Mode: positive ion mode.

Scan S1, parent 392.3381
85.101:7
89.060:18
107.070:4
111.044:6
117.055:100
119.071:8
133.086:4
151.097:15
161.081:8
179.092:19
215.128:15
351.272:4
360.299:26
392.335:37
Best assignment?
C21H46NO5+; most likely C21H42O5 as [M+NH4]+. No structure assigned. This scan alone may not settle the call. Estimated probability 0.81. Observed at 696 s.
Fragment ions: 392.335: C21H46NO5+ precursor; 215.128: C11H19O4+; 179.092: C7H15O5+; 161.081: C7H13O4+; 151.097: C6H15O4+; 119.071: C5H11O3+; 117.055: C5H9O3+; 111.044: C6H7O2+; 85.101: C6H13+
Structure candidates for C21H42O5 [M+NH4]+, most likely first: 0.12 CCCCCCCCCCCCCCOCCOCCOCC(=O)OC (in silico); 0.88 none of these

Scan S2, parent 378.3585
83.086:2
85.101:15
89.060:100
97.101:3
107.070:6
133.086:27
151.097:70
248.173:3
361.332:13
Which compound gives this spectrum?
Tentatively 2-[2-(2-pentadecoxyethoxy)ethoxy]ethanol, CCCCCCCCCCCCCCCOCCOCCOCCO or a related isomer (C21H44O4, [M+NH4]+). Class: Organooxygen compounds. Estimated probability 0.66. Observed at 696 s.
Fragment ions: 361.332: C21H45O4+; 151.097: C6H15O4+; 107.070: C4H11O3+; 85.101: C6H13+
Structure candidates for C21H44O4 [M+NH4]+, most likely first: 0.66 2-[2-(2-pentadecoxyethoxy)ethoxy]ethanol, CCCCCCCCCCCCCCCOCCOCCOCCO; 0.34 none of these

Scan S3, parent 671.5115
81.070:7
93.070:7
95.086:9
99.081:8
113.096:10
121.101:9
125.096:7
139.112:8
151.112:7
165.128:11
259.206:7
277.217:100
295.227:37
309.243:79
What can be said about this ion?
Formula candidates: C38H71O9+ (score 0.58, explains 100%); C39H67N4O5+ (score 0.09, explains 100%). Top candidate: [M+H]+ of C38H70O9. If C38H71O9+: fragments: 309.243 C19H33O3+, 295.227 C18H31O3+, 277.217 C18H29O2+, 259.206 C18H27O+, 165.128 C11H17O+, 151.112 C10H15O+, 139.112 C9H15O+, 125.096 C8H13O+, 121.101 C9H13+, 113.096 C7H13O+, 99.081 C6H11O+, 95.086 C7H11+, 93.070 C7H9+, 81.070 C6H9+. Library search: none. Observed at 695 s.

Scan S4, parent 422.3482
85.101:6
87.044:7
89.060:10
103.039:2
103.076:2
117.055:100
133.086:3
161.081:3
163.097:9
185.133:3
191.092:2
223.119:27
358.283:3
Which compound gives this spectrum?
Tentatively methyl 2-[2-[2-(2-tridecoxyethoxy)ethoxy]ethoxy]acetate, CCCCCCCCCCCCCOCCOCCOCCOCC(=O)OC or a related isomer (C22H44O6, [M+NH4]+). Class: Carboxylic acids and derivatives. Estimated probability 0.62. Observed at 683 s.
Fragment ions: 223.119: C9H19O6+; 163.097: C7H15O4+; 117.055: C5H9O3+; 87.044: C4H7O2+; 85.101: C6H13+
Structure candidates for C22H44O6 [M+NH4]+, most likely first: 0.62 methyl 2-[2-[2-(2-tridecoxyethoxy)ethoxy]ethoxy]acetate, CCCCCCCCCCCCCOCCOCCOCCOCC(=O)OC; 0.38 none of these

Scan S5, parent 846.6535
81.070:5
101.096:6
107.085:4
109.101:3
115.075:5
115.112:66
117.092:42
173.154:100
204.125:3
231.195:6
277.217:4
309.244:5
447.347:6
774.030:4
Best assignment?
C43H92NO14+; most likely C43H88O14 as [M+NH4]+. No structure assigned. Class: Organooxygen compounds. Estimated probability 0.83. Observed at 688 s.
Fragment ions: 447.347: C28H47O4+; 309.244: C19H33O3+; 231.195: C13H27O3+; 173.154: C10H21O2+; 117.092: C6H13O2+; 115.112: C7H15O+; 115.075: C6H11O2+; 101.096: C6H13O+; 81.070: C6H9+
Structure candidates for C43H88O14 [M+NH4]+, most likely first: 0.17 CCCCOCC(C)OCC(C)OCC(C)OCC(C)OCC(C)OCC(C)OCC(C)OCC(C)OCC(C)OCC(C)OCC(C)OCC(C)OCC(C)O (in silico); 0.09 CCCCOC(C)COC(C)COC(C)COC(C)COC(C)COC(C)COC(C)COC(C)COC(C)COC(C)COC(C)COC(C)COC(C)CO; 0.74 none of these

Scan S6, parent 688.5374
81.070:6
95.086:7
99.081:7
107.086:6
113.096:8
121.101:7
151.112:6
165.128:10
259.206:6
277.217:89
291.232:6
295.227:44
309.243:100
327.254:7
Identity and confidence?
Formula candidates: C38H74NO9+ (score 0.79, explains 100%). Top candidate: [M+H]+ of C38H73NO9. If C38H74NO9+: assigned ions: 327.254 C19H35O4+, 309.243 C19H33O3+, 295.227 C18H31O3+, 291.232 C19H31O2+, 277.217 C18H29O2+, 259.206 C18H27O+, 165.128 C11H17O+, 151.112 C10H15O+, 121.101 C9H13+, 113.096 C7H13O+, 107.086 C8H11+, 99.081 C6H11O+, 95.086 C7H11+, 81.070 C6H9+. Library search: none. Observed at 695 s.

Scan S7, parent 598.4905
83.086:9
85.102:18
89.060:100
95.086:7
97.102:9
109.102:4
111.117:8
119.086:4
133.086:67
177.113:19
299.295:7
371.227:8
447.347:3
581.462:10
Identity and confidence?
Tentatively CCCCCCCCCCCCCCCOCCOCCOCCOCCOCCOCCOCCOCCO or a related isomer (C31H64O9, [M+NH4]+). Class: Organooxygen compounds. Estimated probability 0.67. Observed at 693 s.
Fragment ions: 581.462: C31H65O9+; 371.227: C16H35O9+; 299.295: C19H39O2+; 111.117: C8H15+; 97.102: C7H13+; 95.086: C7H11+; 85.102: C6H13+; 83.086: C6H11+
Structure candidates for C31H64O9 [M+NH4]+, most likely first: 0.67 CCCCCCCCCCCCCCCOCCOCCOCCOCCOCCOCCOCCOCCO; 0.33 none of these

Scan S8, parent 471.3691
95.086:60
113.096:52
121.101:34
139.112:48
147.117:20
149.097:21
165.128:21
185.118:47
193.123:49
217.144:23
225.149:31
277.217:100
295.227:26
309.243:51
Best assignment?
Formula candidates: C27H51O6+ (score 0.82, explains 91%). Top candidate: [M+H]+ of C27H50O6. If C27H51O6+: fragment formulas: 309.243 C19H33O3+, 295.227 C18H31O3+, 225.149 C13H21O3+, 217.144 C11H21O4+, 193.123 C12H17O2+, 185.118 C10H17O3+, 165.128 C11H17O+, 149.097 C10H13O+, 147.117 C11H15+, 139.112 C9H15O+, 121.101 C9H13+, 113.096 C7H13O+, 95.086 C7H11+. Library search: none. Observed at 687 s.

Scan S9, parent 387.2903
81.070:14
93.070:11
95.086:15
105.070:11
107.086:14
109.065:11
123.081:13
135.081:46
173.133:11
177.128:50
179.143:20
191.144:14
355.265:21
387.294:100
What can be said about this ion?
Small ions: 173.133 C13H17+, 135.081 C9H11O+, 123.081 C8H11O+, 109.065 C7H9O+, 107.086 C8H11+, 105.070 C8H9+, 95.086 C7H11+, 93.070 C7H9+, 81.070 C6H9+. No confident formula. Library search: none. Observed at 692 s.

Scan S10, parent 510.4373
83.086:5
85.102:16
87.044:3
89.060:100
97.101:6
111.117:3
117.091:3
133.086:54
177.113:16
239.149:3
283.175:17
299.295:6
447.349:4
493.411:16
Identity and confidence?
Tentatively CCCCCCCCCCCCCCCOCCOCCOCCOCCOCCOCCO or a related isomer (C27H56O7, [M+NH4]+). Class: Organooxygen compounds. Estimated probability 0.51. Observed at 694 s.
Fragment ions: 493.411: C27H57O7+; 283.175: C12H27O7+; 97.101: C7H13+; 85.102: C6H13+; 83.086: C6H11+
Structure candidates for C27H56O7 [M+NH4]+, most likely first: 0.51 CCCCCCCCCCCCCCCOCCOCCOCCOCCOCCOCCO; 0.49 none of these

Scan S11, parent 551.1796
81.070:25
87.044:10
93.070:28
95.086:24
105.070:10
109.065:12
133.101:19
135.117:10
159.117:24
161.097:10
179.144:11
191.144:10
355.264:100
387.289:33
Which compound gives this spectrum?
Small ions: 159.117 C12H15+, 135.117 C10H15+, 133.101 C10H13+, 109.065 C7H9O+, 105.070 C8H9+, 95.086 C7H11+, 93.070 C7H9+, 87.044 C4H7O2+, 81.070 C6H9+. No confident formula. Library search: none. Observed at 687 s.

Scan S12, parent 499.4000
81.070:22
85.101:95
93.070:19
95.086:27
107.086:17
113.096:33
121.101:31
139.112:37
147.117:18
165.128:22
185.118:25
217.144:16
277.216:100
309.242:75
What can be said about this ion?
Formula candidates: C29H55O6+ (score 0.88, explains 90%). Top candidate: [M+H]+ of C29H54O6. If C29H55O6+: main product ions: 309.242 C19H33O3+, 217.144 C11H21O4+, 185.118 C10H17O3+, 165.128 C11H17O+, 147.117 C11H15+, 139.112 C9H15O+, 121.101 C9H13+, 113.096 C7H13O+, 107.086 C8H11+, 95.086 C7H11+, 93.070 C7H9+, 85.101 C6H13+, 81.070 C6H9+. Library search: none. Observed at 694 s.

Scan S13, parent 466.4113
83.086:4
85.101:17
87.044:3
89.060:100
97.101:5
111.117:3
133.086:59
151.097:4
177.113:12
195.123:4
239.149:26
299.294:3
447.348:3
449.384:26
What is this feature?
Tentatively CCCCCCCCCCCCCCCOCCOCCOCCOCCOCCO or a related isomer (C25H52O6, [M+NH4]+). Class: Organooxygen compounds. Estimated probability 0.54. Observed at 695 s.
Fragment ions: 449.384: C25H53O6+; 239.149: C10H23O6+; 151.097: C6H15O4+; 97.101: C7H13+; 85.101: C6H13+
Structure candidates for C25H52O6 [M+NH4]+, most likely first: 0.54 CCCCCCCCCCCCCCCOCCOCCOCCOCCOCCO; 0.46 none of these

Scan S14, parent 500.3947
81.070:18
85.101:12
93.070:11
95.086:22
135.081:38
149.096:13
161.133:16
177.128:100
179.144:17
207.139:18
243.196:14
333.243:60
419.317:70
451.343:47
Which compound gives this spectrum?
C28H54NO6+; most likely C28H50O6 as [M+NH4]+. No structure assigned. Estimated probability 0.89. Observed at 697 s.
Fragment ions: 451.343: C27H47O5+; 419.317: C26H43O4+; 243.196: C14H27O3+; 207.139: C13H19O2+; 179.144: C12H19O+; 177.128: C12H17O+; 161.133: C12H17+; 149.096: C10H13O+; 135.081: C9H11O+; 95.086: C7H11+; 93.070: C7H9+; 85.101: C6H13+; 81.070: C6H9+

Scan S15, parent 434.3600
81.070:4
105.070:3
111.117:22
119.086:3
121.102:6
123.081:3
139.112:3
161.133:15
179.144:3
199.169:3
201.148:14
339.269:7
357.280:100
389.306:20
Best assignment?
Small ions: 161.133 C12H17+, 121.102 C9H13+, 111.117 C8H15+. No confident formula. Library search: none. Observed at 688 s.

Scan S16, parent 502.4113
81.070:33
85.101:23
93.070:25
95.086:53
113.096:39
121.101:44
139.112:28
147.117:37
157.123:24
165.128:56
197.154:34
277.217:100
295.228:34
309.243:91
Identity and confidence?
Best ion formula, uncertain: C28H56NO6+. Another ion of the same compound would help confirm this. Estimated probability 0.70. Observed at 688 s.
Fragment ions: 197.154: C12H21O2+; 165.128: C11H17O+; 157.123: C9H17O2+; 147.117: C11H15+; 139.112: C9H15O+; 121.101: C9H13+; 113.096: C7H13O+; 95.086: C7H11+; 93.070: C7H9+; 85.101: C6H13+; 81.070: C6H9+

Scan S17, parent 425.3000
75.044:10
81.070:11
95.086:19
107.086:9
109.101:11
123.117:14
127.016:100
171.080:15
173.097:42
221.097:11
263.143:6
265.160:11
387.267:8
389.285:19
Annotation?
Small ions: 123.117 C9H15+, 109.101 C8H13+, 107.086 C8H11+, 95.086 C7H11+, 81.070 C6H9+, 75.044 C3H7O2+. No confident formula. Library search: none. Observed at 694 s.

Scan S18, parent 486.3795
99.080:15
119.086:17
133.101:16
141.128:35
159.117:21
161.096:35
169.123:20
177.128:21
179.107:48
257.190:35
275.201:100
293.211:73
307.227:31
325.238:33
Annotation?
C27H52NO6+; most likely C27H48O6 as [M+NH4]+. No structure assigned. This scan alone may not settle the call. Estimated probability 0.86. Observed at 697 s.
Fragment ions: 325.238: C19H33O4+; 257.190: C18H25O+; 179.107: C11H15O2+; 177.128: C12H17O+; 169.123: C10H17O2+; 161.096: C11H13O+; 159.117: C12H15+; 141.128: C9H17O+; 133.101: C10H13+; 119.086: C9H11+; 99.080: C6H11O+

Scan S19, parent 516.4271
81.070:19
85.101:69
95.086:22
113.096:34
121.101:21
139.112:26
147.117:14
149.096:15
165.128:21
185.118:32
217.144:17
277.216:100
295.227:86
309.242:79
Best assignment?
Best ion formula, uncertain: C29H58NO6+. Another ion of the same compound would help confirm this. Estimated probability 0.58. Observed at 696 s.
Fragment ions: 277.216: C18H29O2+; 217.144: C11H21O4+; 185.118: C10H17O3+; 165.128: C11H17O+; 149.096: C10H13O+; 147.117: C11H15+; 139.112: C9H15O+; 121.101: C9H13+; 113.096: C7H13O+; 95.086: C7H11+; 85.101: C6H13+; 81.070: C6H9+

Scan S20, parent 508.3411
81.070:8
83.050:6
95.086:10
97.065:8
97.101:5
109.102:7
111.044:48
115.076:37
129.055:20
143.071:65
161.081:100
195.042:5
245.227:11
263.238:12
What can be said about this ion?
Formula candidates: C25H51NO7P+ (score 0.60, explains 100%). Top candidate: [M+H]+ of C25H50NO7P. If C25H51NO7P+: peaks explained: 263.238 C18H31O+, 245.227 C18H29+, 195.042 C6H12O5P+, 161.081 C7H13O4+, 143.071 C7H11O3+, 129.055 C6H9O3+, 115.076 C6H11O2+, 111.044 C6H7O2+, 109.102 C8H13+, 97.101 C7H13+, 97.065 C6H9O+, 95.086 C7H11+, 83.050 C5H7O+, 81.070 C6H9+. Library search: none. Observed at 691 s.

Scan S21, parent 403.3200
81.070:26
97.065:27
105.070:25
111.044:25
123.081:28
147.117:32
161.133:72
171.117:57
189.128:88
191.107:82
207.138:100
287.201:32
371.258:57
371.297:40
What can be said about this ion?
Small ions: 171.117 C13H15+, 161.133 C12H17+, 147.117 C11H15+, 123.081 C8H11O+, 111.044 C6H7O2+, 105.070 C8H9+, 97.065 C6H9O+, 81.070 C6H9+. Formula candidates: C26H43O3+ (score 0.47, explains 94%). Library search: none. Observed at 697 s.

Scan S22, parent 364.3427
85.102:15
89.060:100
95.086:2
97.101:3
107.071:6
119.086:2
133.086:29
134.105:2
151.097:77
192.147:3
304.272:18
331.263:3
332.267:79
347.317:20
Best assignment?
C20H46NO4+; most likely C20H42O4 as [M+NH4]+. No structure assigned. Class: Organooxygen compounds. Estimated probability 0.86. Observed at 682 s.
Fragment ions: 347.317: C20H43O4+; 151.097: C6H15O4+; 107.071: C4H11O3+; 85.102: C6H13+
Structure candidates for C20H42O4 [M+NH4]+, most likely first: 0.46 2-[2-(2-tetradecoxyethoxy)ethoxy]ethanol, CCCCCCCCCCCCCCOCCOCCOCCO; 0.09 2-[2-(2-tetradecan-2-yloxyethoxy)ethoxy]ethanol, CCCCCCCCCCCCC(C)OCCOCCOCCO; 0.45 none of these

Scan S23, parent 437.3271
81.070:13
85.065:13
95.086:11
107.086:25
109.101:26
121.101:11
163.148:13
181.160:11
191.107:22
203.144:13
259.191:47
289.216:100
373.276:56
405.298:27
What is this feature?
C26H45O5+; most likely C26H44O5 as [M+H]+. No structure assigned. Estimated probability 0.83. Observed at 698 s.
Fragment ions: 289.216: C19H29O2+; 259.191: C14H27O4+; 203.144: C14H19O+; 191.107: C12H15O2+; 181.160: C12H21O+; 163.148: C12H19+; 121.101: C9H13+; 109.101: C8H13+; 107.086: C8H11+; 95.086: C7H11+; 85.065: C5H9O+; 81.070: C6H9+

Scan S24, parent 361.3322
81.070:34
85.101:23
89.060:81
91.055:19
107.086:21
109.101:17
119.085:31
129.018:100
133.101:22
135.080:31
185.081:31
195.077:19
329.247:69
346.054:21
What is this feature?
The ion is C21H45O4+. This scan alone may not settle the call. Observed at 698 s.

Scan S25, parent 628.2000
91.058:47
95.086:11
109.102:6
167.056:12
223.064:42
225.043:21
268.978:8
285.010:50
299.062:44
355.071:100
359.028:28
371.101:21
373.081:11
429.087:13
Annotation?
Reads as siloxane background ion. Estimated probability 0.95. Observed at 692 s.

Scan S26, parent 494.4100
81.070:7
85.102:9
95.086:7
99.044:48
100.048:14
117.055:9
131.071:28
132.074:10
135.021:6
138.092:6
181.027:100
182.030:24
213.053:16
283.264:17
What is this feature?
Small ions: 138.092 C8H12NO+, 131.071 C6H11O3+, 117.055 C5H9O3+, 99.044 C5H7O2+, 95.086 C7H11+, 85.102 C6H13+, 81.070 C6H9+. No confident formula. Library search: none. Observed at 687 s.

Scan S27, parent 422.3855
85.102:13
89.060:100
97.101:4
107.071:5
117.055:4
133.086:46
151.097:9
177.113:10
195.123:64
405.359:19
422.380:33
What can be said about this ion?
Tentatively 2-[2-[2-(2-pentadecoxyethoxy)ethoxy]ethoxy]ethanol, CCCCCCCCCCCCCCCOCCOCCOCCOCCO or a related isomer (C23H48O5, [M+NH4]+). Class: Organooxygen compounds. Estimated probability 0.51. Observed at 694 s.
Fragment ions: 422.380: C23H52NO5+ precursor; 405.359: C23H49O5+; 195.123: C8H19O5+; 151.097: C6H15O4+; 107.071: C4H11O3+; 97.101: C7H13+; 85.102: C6H13+
Structure candidates for C23H48O5 [M+NH4]+, most likely first: 0.51 2-[2-[2-(2-pentadecoxyethoxy)ethoxy]ethoxy]ethanol, CCCCCCCCCCCCCCCOCCOCCOCCOCCO; 0.49 none of these

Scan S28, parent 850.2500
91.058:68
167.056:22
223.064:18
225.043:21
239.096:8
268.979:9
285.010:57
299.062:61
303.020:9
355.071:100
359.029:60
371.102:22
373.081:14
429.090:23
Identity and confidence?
Reads as siloxane background ion. Estimated probability 0.95. Observed at 698 s.

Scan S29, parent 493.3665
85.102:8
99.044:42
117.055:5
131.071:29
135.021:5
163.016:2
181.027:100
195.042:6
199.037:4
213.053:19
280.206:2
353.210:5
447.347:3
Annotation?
Formula candidates: C26H54O6P+ (score 0.80, explains 93%). Top candidate: [M+H]+ of C26H53O6P. If C26H54O6P+: main product ions: 353.210 C16H34O6P+, 213.053 C6H14O6P+, 195.042 C6H12O5P+, 181.027 C5H10O5P+, 135.021 C4H8O3P+, 131.071 C6H11O3+, 117.055 C5H9O3+, 99.044 C5H7O2+, 85.102 C6H13+. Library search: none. Observed at 685 s.

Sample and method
Source given for the study: environmental samples
Instrument: Q Exactive
Study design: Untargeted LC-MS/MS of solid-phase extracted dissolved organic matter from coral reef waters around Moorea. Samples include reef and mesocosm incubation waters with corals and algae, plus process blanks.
Extract: solid-phase extraction (PPL)
Material: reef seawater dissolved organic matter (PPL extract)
Setting: coral reef, Moorea
Dataset: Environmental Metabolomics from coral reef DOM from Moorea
